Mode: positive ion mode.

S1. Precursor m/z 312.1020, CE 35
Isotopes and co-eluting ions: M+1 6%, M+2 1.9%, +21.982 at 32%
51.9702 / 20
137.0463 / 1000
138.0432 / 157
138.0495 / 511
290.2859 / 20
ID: C12H15N4O6+; most likely C12H14N4O6 as [M+H]+. No structure assigned. Class: Purine nucleosides. The selected precursor is its M+1 isotope peak. Confidence 0.93. Observed at 312 s.

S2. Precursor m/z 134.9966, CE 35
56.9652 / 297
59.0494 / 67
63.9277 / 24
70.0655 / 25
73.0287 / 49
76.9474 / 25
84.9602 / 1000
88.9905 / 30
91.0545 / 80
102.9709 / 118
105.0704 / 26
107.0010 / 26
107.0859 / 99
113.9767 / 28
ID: Likely calcium adduct ion: CaC2H7O4+. Confidence 0.78. The spectrum may be mixed. Observed at 312 s.

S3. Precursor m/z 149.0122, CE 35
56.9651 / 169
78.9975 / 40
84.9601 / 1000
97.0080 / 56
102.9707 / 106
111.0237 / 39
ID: Likely calcium adduct ion: CaC3H9O4+. Confidence 0.72. The spectrum may be mixed. Observed at 314 s.

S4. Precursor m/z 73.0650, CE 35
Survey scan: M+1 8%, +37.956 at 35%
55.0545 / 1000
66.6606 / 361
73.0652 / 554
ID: C4H9O+; most likely C4H8O as [M+H]+. No structure assigned. A better scan would help confirm this. Confidence 0.79. Observed at 316 s.
Possible structures for C4H8O [M+H]+ (probability): Butanone, CCC(C)=O (0.14); Butanal, CCCC=O (0.14); 2-methylpropanal, CC(C)C=O (0.12); other (0.60)

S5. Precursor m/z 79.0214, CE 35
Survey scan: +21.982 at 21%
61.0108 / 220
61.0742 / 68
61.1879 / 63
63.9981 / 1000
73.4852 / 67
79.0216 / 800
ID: Likely Dimethyl sulfoxide, C[S+](C)[O-] or a close isomer (C2H6OS, [M+H]+). Confidence 0.88. Observed at 316 s.
Possible structures for C2H6OS [M+H]+ (probability): Dimethyl sulfoxide, C[S+](C)[O-] (0.44); 2-Mercaptoethanol, OCCS (0.04); other (0.52)

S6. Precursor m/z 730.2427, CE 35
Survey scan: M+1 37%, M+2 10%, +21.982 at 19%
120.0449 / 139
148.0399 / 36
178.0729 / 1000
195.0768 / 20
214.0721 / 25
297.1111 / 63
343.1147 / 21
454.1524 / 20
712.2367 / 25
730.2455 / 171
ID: Best ion formula, uncertain: C30H36N9O13+. Class: Carboxylic acids and derivatives. Confidence 0.74. Observed at 317 s.

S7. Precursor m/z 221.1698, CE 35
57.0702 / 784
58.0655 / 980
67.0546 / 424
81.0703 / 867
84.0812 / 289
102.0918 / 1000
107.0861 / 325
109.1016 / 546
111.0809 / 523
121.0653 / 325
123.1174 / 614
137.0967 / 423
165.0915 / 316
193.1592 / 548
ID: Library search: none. No confident formula. Low-mass fragments fit 102.0918 C5H12NO+, 58.0655 C3H8N+, 57.0702 C4H9+. The spectrum may be mixed. Observed at 319 s.

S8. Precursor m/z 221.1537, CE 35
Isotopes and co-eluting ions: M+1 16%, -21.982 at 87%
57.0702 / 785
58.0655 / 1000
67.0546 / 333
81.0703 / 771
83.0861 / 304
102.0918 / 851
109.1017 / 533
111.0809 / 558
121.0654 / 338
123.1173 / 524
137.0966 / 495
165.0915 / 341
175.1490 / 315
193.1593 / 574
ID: The ion at 111.0809 would be the monomer if this is a proton-bound dimer. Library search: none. No confident formula. Precursor loses CO to 193.1593, CH2O2 to 175.1490, C4H8 to 165.0915. Low-mass fragments fit 81.0703 C6H9+, 58.0655 C3H8N+, 57.0702 C4H9+. Observed at 320 s.

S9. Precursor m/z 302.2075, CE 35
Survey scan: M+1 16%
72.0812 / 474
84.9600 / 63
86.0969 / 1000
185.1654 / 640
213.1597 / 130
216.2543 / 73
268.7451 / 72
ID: [M+H]+ of C14H27N3O4; a weak lead is Ile-Val-Ala, CCC(C)C(N)C(=O)NC(C(=O)NC(C)C(=O)O)C(C)C or something close to it. Confidence 0.51. Observed at 321 s.
Possible structures for C14H27N3O4 [M+H]+ (probability): Ile-Val-Ala, CCC(C)C(N)C(=O)NC(C(=O)NC(C)C(=O)O)C(C)C (0.24); Val-Ile-Ala, CCC(C)C(NC(=O)C(N)C(C)C)C(=O)NC(C)C(=O)O (0.04); Leu-Val-Ala, CC(C)CC(N)C(=O)NC(C(=O)NC(C)C(=O)O)C(C)C (0.03); other (0.69)

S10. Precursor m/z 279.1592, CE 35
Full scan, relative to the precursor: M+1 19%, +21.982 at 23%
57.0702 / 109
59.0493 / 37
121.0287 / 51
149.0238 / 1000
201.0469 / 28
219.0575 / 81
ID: Likely Dibutyl phthalate, CCCCOC(=O)c1ccccc1C(=O)OCCCC or a close isomer (C16H22O4, [M+H]+). Confidence 0.82. Observed at 321 s.
Possible structures for C16H22O4 [M+H]+ (probability): Dibutyl phthalate, CCCCOC(=O)c1ccccc1C(=O)OCCCC (0.82); Diisobutyl phthalate, CC(C)COC(=O)c1ccccc1C(=O)OCC(C)C (0.06); other (0.12)

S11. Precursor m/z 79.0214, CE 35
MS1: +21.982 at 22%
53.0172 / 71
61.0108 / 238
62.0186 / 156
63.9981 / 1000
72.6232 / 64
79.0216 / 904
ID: C2H6OS, seen as [M+H]+; assigned to Dimethyl sulfoxide, C[S+](C)[O-]. Confidence 0.90. Observed at 323 s.
Possible structures for C2H6OS [M+H]+ (probability): Dimethyl sulfoxide, C[S+](C)[O-] (0.90); other (0.10)

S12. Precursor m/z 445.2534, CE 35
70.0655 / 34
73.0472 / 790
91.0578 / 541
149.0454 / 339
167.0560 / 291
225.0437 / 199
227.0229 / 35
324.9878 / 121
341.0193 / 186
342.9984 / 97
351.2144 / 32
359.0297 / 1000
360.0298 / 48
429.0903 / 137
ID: Reads as siloxane background ion. Confidence 0.95. The spectrum may be mixed. Observed at 323 s.

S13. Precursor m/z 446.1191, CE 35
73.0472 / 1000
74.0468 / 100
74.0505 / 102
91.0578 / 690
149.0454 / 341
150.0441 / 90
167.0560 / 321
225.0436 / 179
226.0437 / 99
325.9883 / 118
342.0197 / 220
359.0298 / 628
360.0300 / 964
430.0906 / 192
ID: Reads as siloxane background ion. Confidence 0.95. Observed at 324 s.

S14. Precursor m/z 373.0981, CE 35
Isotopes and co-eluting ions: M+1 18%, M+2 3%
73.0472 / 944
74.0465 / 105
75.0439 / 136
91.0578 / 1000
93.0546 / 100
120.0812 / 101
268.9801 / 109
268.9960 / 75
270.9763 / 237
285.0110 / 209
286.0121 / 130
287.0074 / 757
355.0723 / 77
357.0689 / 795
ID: Reads as siloxane background ion. Confidence 0.95. Observed at 324 s.

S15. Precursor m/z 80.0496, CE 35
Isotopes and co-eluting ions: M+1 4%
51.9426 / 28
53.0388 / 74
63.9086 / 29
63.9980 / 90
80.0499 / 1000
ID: Best ion formula, uncertain: C5H6N+. Possibly formed in the source. Observed at 324 s.

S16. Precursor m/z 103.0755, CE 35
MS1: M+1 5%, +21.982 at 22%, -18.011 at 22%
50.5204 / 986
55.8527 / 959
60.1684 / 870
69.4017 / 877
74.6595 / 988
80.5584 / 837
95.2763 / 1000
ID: Best ion formula, uncertain: C5H11O2+. A better scan would help confirm this. Much of the strong signal is not assigned to this ion. Observed at 325 s.

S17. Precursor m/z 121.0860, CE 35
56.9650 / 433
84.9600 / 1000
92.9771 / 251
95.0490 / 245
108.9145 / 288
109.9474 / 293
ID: Best ion formula, uncertain: C5H13O3+. A better scan would help confirm this. Much of the strong signal is not assigned to this ion. The spectrum may be mixed. Observed at 325 s.

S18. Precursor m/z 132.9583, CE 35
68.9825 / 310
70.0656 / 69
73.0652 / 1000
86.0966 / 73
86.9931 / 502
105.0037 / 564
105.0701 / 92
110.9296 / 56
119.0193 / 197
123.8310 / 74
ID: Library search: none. No confident formula. The spectrum may be mixed. Observed at 326 s.

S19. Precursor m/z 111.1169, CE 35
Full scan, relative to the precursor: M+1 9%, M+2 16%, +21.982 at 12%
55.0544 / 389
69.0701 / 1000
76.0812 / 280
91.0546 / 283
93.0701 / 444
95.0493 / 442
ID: Composition C8H15+; not identified further. Observed at 326 s.

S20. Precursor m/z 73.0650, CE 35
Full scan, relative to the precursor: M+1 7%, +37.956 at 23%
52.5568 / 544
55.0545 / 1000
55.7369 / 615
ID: Composition C4H9O+; not identified further. A better scan would help confirm this. Much of the strong signal is not assigned to this ion. Observed at 327 s.

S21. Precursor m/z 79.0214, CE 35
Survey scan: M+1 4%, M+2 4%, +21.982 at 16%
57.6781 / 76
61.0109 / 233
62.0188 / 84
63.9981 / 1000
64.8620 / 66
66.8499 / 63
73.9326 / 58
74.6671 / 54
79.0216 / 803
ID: C2H6OS, seen as [M+H]+; assigned to Dimethyl sulfoxide, C[S+](C)[O-]. Confidence 0.90. Observed at 328 s.
Possible structures for C2H6OS [M+H]+ (probability): Dimethyl sulfoxide, C[S+](C)[O-] (0.90); other (0.10)

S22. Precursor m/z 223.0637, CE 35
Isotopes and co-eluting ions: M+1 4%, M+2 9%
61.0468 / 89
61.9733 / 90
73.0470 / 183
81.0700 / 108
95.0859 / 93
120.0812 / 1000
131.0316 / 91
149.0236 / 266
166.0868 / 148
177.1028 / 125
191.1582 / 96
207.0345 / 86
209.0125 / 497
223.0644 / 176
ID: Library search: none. No confident formula. Low-mass fragments fit 120.0812 C8H10N+, 95.0859 C7H11+, 81.0700 C6H9+. Often a marker: 120.0812 (phenylalanine immonium); isomers are possible. Observed at 328 s.

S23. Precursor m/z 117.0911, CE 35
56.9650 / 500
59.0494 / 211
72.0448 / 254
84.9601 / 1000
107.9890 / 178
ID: C6H13O2+; most likely C6H12O2 as [M+H]+. No structure assigned. Much of the strong signal is not assigned to this ion. The spectrum may be mixed. Observed at 328 s.

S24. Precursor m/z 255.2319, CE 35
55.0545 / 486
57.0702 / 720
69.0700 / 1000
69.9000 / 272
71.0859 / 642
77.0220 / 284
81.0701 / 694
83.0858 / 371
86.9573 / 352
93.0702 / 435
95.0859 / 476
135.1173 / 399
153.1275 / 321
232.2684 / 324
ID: A weak lead: FA 16:1, C16H30O2, [M+H]+. Confidence 0.56. The spectrum may be mixed. Observed at 328 s.

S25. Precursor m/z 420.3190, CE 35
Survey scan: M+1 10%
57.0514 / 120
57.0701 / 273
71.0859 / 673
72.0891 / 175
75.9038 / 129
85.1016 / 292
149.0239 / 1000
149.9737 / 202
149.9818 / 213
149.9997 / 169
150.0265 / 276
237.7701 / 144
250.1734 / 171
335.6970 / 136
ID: [M+H]+ of C26H42O4; a weak lead is Diisononyl phthalate, CC(C)CCCCCCOC(=O)c1ccccc1C(=O)OCCCCCCC(C)C or something close to it. The selected precursor is its M+1 isotope peak. Confidence 0.54. Observed at 328 s.

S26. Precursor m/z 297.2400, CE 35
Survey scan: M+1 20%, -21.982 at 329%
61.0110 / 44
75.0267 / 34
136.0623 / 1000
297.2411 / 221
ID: Composition C16H34NaO3+; not identified further. Another ion of the same compound would help confirm this. Much of the strong signal is not assigned to this ion. Observed at 329 s.

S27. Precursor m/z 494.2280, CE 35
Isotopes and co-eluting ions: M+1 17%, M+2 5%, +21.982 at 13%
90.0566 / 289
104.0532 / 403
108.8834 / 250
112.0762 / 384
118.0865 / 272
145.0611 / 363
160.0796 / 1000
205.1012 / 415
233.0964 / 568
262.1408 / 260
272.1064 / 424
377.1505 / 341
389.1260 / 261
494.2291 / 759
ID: Best ion formula, uncertain: C19H36N5O8S+. Confidence 0.55. Observed at 330 s.
Possible structures for C19H35N5O8S [M+H]+ (probability): CSCCC(NC(=O)C(N)C(C)O)C(=O)NCC(=O)NC(CO)C(=O)NC(C(=O)O)C(C)C (in silico) (0.11); other (0.89)

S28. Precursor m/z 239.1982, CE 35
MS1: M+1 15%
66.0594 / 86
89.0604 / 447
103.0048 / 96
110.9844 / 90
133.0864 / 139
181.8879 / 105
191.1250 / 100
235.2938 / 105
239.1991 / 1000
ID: Composition C13H28NaO2+; not identified further. Another ion of the same compound would help confirm this. Observed at 332 s.

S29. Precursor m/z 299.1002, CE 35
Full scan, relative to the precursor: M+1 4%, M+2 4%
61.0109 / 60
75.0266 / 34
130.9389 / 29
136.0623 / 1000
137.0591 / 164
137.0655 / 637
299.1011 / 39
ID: C11H16N5O3S+; most likely C11H15N5O3S as [M+H]+. No structure assigned. The selected precursor is its M+1 isotope peak. Confidence 0.71. Observed at 333 s.

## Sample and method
Organism or sample type: Vibrio cholerae
Acquired on: Thermo Fusion Orbitrap
Material: bacterial cells
Method: rp pos
Strain: N16961 background
Run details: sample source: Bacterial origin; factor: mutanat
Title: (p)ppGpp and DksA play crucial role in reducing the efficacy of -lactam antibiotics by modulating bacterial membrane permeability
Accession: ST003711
